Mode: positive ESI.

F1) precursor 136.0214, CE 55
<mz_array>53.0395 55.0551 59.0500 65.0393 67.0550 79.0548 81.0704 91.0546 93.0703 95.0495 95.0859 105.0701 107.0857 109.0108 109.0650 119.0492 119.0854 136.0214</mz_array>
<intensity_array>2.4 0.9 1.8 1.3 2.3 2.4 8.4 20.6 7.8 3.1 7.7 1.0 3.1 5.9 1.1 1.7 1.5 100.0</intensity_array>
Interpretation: Ion formula probably C7H6NS+. Eluted at 691 s.

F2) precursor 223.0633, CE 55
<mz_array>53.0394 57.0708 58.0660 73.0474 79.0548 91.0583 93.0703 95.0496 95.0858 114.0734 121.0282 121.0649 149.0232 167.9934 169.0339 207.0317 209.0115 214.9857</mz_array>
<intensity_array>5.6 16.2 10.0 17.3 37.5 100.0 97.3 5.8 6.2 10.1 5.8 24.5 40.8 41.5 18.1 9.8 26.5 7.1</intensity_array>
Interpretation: By mass alone: 121.0649 C8H9O+, 95.0858 C7H11+, 95.0496 C6H7O+, 93.0703 C7H9+, 79.0548 C6H7+. Eluted at 700 s.

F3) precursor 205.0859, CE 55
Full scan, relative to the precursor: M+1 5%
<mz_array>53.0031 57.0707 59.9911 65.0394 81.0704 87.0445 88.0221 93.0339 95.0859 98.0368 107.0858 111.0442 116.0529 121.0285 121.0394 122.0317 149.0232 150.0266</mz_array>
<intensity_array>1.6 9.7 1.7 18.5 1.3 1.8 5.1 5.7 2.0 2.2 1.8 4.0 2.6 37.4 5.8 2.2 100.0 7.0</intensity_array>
<ion>"" "C4H9+" "" "C5H5+" "" "" "" "C6H5O+" "" "" "" "" "" "C7H5O2+ (C5H8O lost)" "" "" "C8H5O3+ (C4H8 lost)" ""</ion>
Interpretation: Likely Monobutyl phthalate, CCCCOC(=O)c1ccccc1C(=O)O or a close isomer (C12H14O4, [M+H-H2O]+). Likely class: Benzene and substituted derivatives. Eluted at 705 s.
Possible structures for C12H14O4 [M+H-H2O]+ (probability): Monobutyl phthalate, CCCCOC(=O)c1ccccc1C(=O)O, p=0.45; not listed, p=0.55

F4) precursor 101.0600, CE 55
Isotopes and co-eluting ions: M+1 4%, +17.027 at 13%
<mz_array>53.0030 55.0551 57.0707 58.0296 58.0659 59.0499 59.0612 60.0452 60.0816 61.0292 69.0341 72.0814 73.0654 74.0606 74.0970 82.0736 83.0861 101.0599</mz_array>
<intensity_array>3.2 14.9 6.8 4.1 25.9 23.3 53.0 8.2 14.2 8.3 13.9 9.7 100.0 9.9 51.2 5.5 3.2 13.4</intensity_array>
<ion>"" "C4H7+ (CH2O2 lost)" "C4H9+ (CO2 lost)" "" "" "C3H7O+ (C2H2O lost)" "" "" "" "C2H5O2+ (C3H4 lost)" "C4H5O+ (CH4O lost)" "" "C4H9O+ (CO lost)" "" "" "" "" "C5H9O2+ precursor"</ion>
Interpretation: Ion formula probably C5H9O2+. Eluted at 690 s.
Possible structures for C5H8O2 [M+H]+ (probability): Acetylacetone, CC(=O)CC(C)=O, p=0.29; not listed, p=0.71

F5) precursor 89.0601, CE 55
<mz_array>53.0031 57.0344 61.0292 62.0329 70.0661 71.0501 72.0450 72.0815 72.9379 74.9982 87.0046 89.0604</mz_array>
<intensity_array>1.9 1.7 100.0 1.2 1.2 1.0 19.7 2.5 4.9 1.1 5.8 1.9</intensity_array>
<ion>"" "" "C2H5O2+ (C2H4 lost)" "" "" "" "" "" "" "" "" "C4H9O2+ precursor"</ion>
Interpretation: Likely formula C4H8O2 ([M+H]+, ion C4H9O2+). Eluted at 701 s.
Possible structures for C4H8O2 [M+H]+ (probability): Ethyl acetate, CCOC(C)=O, p=0.24; 2-methyloxetan-2-ol, CC1(O)CCO1, p=0.05; 2-methoxy-3-methyloxirane, COC1OC1C, p=0.04; not listed, p=0.67

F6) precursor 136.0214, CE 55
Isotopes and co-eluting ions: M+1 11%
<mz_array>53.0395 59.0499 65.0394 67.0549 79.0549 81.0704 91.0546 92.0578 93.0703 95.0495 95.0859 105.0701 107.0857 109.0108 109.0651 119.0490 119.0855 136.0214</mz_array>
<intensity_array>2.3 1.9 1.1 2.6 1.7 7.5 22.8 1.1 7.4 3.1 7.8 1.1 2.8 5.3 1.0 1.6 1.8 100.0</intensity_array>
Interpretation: Ion formula probably C7H6NS+. Eluted at 701 s.

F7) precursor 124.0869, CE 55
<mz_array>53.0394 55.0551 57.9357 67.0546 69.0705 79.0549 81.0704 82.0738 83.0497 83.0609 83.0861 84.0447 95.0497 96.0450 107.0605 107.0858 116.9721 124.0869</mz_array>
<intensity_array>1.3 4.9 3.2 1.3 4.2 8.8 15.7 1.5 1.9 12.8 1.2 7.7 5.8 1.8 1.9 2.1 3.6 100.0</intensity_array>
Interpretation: The ion is C6H10N3+. Eluted at 698 s.

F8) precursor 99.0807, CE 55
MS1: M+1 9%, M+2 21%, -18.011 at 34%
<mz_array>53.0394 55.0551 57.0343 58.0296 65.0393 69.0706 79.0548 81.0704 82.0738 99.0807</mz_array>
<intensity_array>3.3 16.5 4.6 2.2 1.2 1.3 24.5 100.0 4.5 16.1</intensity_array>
<ion>"" "C4H7+ (C2H4O lost)" "C3H5O+ (C3H6 lost)" "" "" "" "" "C6H9+ (H2O lost)" "" "C6H11O+ precursor"</ion>
Interpretation: Likely formula C6H10O ([M+H]+, ion C6H11O+). Eluted at 699 s.
Possible structures for C6H10O [M+H]+ (probability): Cyclohexanone, O=C1CCCCC1, p=0.25; 3-methylcyclopentanone, CC1CCC(=O)C1, p=0.08; 4-hexen-3-one, CC=CC(=O)CC, p=0.07; not listed, p=0.60

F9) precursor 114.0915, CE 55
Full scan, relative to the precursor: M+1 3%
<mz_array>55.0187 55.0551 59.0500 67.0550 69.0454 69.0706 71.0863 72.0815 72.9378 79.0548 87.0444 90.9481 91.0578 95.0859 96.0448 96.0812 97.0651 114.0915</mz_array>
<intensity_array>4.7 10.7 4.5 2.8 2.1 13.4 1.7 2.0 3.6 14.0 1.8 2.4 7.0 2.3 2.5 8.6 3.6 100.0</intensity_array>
<ion>"C3H3O+ (C3H9N lost)" "C4H7+ (C2H5NO lost)" "C3H7O+ (C3H5N lost)" "C5H7+ (CH5NO lost)" "" "C5H9+ (CH3NO lost)" "C5H11+ (HNCO lost)" "C4H10N+ (C2H2O lost)" "" "C6H7+ (H2O + NH3 lost)" "" "" "" "" "" "C6H10N+ (H2O lost)" "C6H9O+ (NH3 lost)" "C6H12NO+ precursor"</ion>
Interpretation: [M+H]+ of C6H11NO; best candidate, uncertain: Caprolactam, OC1=NCCCCC1. Eluted at 701 s.
Possible structures for C6H11NO [M+H]+ (probability): Caprolactam, OC1=NCCCCC1, p=0.69; Cyclohexanone oxime, ON=C1CCCCC1, p=0.07; not listed, p=0.24

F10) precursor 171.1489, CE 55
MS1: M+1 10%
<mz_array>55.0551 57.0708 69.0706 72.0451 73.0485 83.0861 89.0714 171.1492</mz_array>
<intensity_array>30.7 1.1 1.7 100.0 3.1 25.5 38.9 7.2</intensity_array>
<ion>"C4H7+" "" "" "C3H6NO+ (C6H13N lost)" "" "C6H11+ (C3H8N2O lost)" "C3H9N2O+ (C6H10 lost)" "C9H19N2O+ precursor"</ion>
Interpretation: Likely formula C9H18N2O ([M+H]+, ion C9H19N2O+). Eluted at 695 s.
Possible structures for C9H18N2O [M+H]+ (probability): 3-Cyclohexyl-1,1-dimethylurea, CN(C)C(=O)NC1CCCCC1, p=0.28; not listed, p=0.72

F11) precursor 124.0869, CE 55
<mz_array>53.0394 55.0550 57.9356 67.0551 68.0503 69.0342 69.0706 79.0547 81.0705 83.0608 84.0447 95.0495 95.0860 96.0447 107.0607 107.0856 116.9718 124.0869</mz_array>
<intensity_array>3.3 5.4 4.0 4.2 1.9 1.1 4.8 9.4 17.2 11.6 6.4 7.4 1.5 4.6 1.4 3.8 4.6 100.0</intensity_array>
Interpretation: The ion is C6H10N3+. Eluted at 689 s.

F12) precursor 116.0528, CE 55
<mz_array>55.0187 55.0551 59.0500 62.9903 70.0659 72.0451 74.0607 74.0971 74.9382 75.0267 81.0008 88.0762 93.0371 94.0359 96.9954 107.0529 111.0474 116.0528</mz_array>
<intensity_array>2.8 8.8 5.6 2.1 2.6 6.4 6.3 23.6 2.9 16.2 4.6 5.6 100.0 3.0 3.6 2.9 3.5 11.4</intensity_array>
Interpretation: Likely aluminium adduct ion: AlC3H9N2O+. The spectrum may be mixed. Eluted at 703 s.

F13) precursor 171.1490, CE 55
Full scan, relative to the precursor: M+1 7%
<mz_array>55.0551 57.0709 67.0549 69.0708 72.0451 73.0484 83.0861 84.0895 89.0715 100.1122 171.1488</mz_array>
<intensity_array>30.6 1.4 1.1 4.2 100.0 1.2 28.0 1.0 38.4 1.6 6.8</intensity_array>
<ion>"C4H7+" "" "" "C5H9+" "C3H6NO+ (C6H13N lost)" "" "C6H11+ (C3H8N2O lost)" "" "C3H9N2O+ (C6H10 lost)" "" "C9H19N2O+ precursor"</ion>
Interpretation: Likely formula C9H18N2O ([M+H]+, ion C9H19N2O+). Eluted at 705 s.
Possible structures for C9H18N2O [M+H]+ (probability): 3-Cyclohexyl-1,1-dimethylurea, CN(C)C(=O)NC1CCCCC1, p=0.27; not listed, p=0.73

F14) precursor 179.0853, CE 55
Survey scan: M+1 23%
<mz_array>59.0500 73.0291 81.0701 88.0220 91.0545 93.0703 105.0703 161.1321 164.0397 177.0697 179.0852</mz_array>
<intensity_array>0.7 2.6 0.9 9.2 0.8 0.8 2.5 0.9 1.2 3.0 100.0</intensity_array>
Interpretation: Ion formula probably C14H11+. Eluted at 707 s.

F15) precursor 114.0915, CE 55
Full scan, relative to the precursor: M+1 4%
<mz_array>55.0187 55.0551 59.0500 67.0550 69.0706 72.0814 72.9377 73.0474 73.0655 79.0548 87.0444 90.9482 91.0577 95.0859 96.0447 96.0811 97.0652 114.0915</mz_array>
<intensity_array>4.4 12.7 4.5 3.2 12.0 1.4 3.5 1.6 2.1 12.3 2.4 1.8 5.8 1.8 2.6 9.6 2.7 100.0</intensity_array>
<ion>"C3H3O+ (C3H9N lost)" "C4H7+ (C2H5NO lost)" "C3H7O+ (C3H5N lost)" "C5H7+ (CH5NO lost)" "C5H9+ (CH3NO lost)" "C4H10N+ (C2H2O lost)" "" "" "C4H9O+ (C2H3N lost)" "C6H7+ (H2O + NH3 lost)" "" "" "" "" "" "C6H10N+ (H2O lost)" "C6H9O+ (NH3 lost)" "C6H12NO+ precursor"</ion>
Interpretation: [M+H]+ of C6H11NO; best candidate, uncertain: Caprolactam, OC1=NCCCCC1. Eluted at 691 s.
Possible structures for C6H11NO [M+H]+ (probability): Caprolactam, OC1=NCCCCC1, p=0.69; Cyclohexanone oxime, ON=C1CCCCC1, p=0.07; not listed, p=0.24

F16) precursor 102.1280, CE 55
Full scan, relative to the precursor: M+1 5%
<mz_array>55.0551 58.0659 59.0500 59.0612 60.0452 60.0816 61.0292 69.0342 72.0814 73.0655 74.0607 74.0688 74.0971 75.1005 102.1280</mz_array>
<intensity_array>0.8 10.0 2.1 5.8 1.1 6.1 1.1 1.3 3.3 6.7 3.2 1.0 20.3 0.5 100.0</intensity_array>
<ion>"" "C3H8N+ (C3H8 lost)" "" "" "" "C3H10N+ (C3H6 lost)" "" "" "C4H10N+ (C2H6 lost)" "" "" "" "C4H12N+ (C2H4 lost)" "" "C6H16N+ precursor"</ion>
Interpretation: Ion formula probably C6H16N+. Eluted at 704 s.
Possible structures for C6H15N [M+H]+ (probability): Triethylamine, CCN(CC)CC, p=0.37; not listed, p=0.63

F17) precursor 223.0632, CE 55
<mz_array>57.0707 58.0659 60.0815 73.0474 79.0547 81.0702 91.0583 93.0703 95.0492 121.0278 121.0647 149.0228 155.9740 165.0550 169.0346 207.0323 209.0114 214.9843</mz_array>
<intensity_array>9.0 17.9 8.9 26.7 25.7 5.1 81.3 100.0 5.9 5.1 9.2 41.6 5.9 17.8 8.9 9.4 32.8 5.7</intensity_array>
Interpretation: By mass alone: 121.0647 C8H9O+, 95.0492 C6H7O+, 93.0703 C7H9+, 81.0702 C6H9+, 79.0547 C6H7+. Eluted at 689 s.

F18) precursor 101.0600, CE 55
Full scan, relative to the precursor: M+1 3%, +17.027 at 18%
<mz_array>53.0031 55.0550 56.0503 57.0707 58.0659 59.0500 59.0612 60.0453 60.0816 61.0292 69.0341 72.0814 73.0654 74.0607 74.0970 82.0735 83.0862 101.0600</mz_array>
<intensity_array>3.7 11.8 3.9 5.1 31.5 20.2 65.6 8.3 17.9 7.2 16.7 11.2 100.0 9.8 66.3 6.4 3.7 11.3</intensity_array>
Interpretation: Ion formula probably C5H9O2+. Eluted at 700 s.

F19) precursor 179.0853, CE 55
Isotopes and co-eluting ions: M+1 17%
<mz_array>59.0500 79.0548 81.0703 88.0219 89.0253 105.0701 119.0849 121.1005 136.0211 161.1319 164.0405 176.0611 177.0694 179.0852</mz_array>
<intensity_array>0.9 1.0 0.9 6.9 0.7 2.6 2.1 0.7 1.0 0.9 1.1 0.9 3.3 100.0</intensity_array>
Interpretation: Ion formula probably C14H11+. Eluted at 698 s.

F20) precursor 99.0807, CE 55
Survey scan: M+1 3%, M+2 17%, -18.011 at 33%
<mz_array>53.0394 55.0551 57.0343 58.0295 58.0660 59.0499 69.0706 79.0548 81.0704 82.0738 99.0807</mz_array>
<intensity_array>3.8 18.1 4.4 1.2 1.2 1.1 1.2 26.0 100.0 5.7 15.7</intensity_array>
<ion>"" "C4H7+ (C2H4O lost)" "C3H5O+ (C3H6 lost)" "" "" "" "" "" "C6H9+ (H2O lost)" "" "C6H11O+ precursor"</ion>
Interpretation: Likely formula C6H10O ([M+H]+, ion C6H11O+). Eluted at 689 s.
Possible structures for C6H10O [M+H]+ (probability): Cyclohexanone, O=C1CCCCC1, p=0.25; 3-methylcyclopentanone, CC1CCC(=O)C1, p=0.08; 4-hexen-3-one, CC=CC(=O)CC, p=0.07; not listed, p=0.60

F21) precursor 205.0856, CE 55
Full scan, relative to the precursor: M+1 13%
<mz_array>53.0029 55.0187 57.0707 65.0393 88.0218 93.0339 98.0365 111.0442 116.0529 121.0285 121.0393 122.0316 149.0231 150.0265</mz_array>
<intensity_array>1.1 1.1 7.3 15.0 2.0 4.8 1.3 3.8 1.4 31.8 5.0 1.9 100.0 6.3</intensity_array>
<ion>"" "" "C4H9+" "C5H5+" "" "C6H5O+" "" "" "" "C7H5O2+ (C5H8O lost)" "" "" "C8H5O3+ (C4H8 lost)" ""</ion>
Interpretation: Likely Monobutyl phthalate, CCCCOC(=O)c1ccccc1C(=O)O or a close isomer (C12H14O4, [M+H-H2O]+). Likely class: Benzene and substituted derivatives. Eluted at 686 s.
Possible structures for C12H14O4 [M+H-H2O]+ (probability): Monobutyl phthalate, CCCCOC(=O)c1ccccc1C(=O)O, p=0.45; not listed, p=0.55

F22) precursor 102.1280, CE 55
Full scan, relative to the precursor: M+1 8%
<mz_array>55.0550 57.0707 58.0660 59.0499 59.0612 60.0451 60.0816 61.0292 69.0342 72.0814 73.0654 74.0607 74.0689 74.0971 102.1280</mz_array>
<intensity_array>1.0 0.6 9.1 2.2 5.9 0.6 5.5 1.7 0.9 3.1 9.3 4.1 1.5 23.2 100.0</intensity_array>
<ion>"C4H7+ (C2H9N lost)" "" "C3H8N+ (C3H8 lost)" "" "" "" "C3H10N+ (C3H6 lost)" "" "" "C4H10N+ (C2H6 lost)" "" "" "" "C4H12N+ (C2H4 lost)" "C6H16N+ precursor"</ion>
Interpretation: Ion formula probably C6H16N+. Eluted at 694 s.
Possible structures for C6H15N [M+H]+ (probability): Triethylamine, CCN(CC)CC, p=0.37; not listed, p=0.63

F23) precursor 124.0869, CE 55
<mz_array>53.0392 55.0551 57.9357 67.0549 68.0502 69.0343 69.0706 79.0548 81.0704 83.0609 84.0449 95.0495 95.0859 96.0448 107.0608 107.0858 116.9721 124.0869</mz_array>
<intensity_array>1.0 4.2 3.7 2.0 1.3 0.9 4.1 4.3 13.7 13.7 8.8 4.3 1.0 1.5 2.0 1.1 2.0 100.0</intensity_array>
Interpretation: The ion is C6H10N3+. Eluted at 708 s.

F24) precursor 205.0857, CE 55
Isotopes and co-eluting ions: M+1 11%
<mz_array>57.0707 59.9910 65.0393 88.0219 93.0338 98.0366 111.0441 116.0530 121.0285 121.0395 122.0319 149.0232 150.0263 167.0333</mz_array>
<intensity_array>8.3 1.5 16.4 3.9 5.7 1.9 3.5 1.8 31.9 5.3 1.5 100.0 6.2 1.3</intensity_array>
<ion>"C4H9+" "" "C5H5+" "" "C6H5O+" "" "" "" "C7H5O2+ (C5H8O lost)" "" "" "C8H5O3+ (C4H8 lost)" "" ""</ion>
Interpretation: Likely Monobutyl phthalate, CCCCOC(=O)c1ccccc1C(=O)O or a close isomer (C12H14O4, [M+H-H2O]+). Likely class: Benzene and substituted derivatives. Eluted at 696 s.
Possible structures for C12H14O4 [M+H-H2O]+ (probability): Monobutyl phthalate, CCCCOC(=O)c1ccccc1C(=O)O, p=0.45; not listed, p=0.55

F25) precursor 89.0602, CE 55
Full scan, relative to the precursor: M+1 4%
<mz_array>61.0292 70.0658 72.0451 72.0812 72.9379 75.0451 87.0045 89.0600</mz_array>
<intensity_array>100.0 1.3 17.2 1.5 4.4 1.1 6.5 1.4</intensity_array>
<ion>"C2H5O2+ (C2H4 lost)" "" "" "" "" "" "" "C4H9O2+ precursor"</ion>
Interpretation: Likely formula C4H8O2 ([M+H]+, ion C4H9O2+). Eluted at 692 s.
Possible structures for C4H8O2 [M+H]+ (probability): Ethyl acetate, CCOC(C)=O, p=0.24; 2-methyloxetan-2-ol, CC1(O)CCO1, p=0.05; 2-methoxy-3-methyloxirane, COC1OC1C, p=0.04; not listed, p=0.67

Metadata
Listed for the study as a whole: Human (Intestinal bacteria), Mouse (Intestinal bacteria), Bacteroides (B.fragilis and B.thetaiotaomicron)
Acquired on: Thermo Q-Exactive HF
Sample metadata: material: culture medium supernatant; time: 24 h; method: Fmoc-derivatization-LC-HRMS; treatment: 13C-labelled inulin tracer
Study: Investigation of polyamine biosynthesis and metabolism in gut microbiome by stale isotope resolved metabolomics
